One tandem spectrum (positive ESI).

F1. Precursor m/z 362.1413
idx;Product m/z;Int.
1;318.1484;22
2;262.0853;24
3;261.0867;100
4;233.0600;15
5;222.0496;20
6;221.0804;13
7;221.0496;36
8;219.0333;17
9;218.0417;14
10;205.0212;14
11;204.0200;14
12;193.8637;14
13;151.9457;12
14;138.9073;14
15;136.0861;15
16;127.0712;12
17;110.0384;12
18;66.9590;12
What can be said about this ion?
Formula: undetermined. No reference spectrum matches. Eluted at 3.6 min.

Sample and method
Organism: Homo sapiens
Acquired on: maXis
Study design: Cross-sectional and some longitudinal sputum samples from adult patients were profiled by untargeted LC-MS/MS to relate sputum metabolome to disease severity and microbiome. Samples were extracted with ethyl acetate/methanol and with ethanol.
Sample: method: C18 reversed-phase, positive ESI, maXis qTOF; material: sputum
Data set: Cross Sectional CF Sputum Samples
Accession: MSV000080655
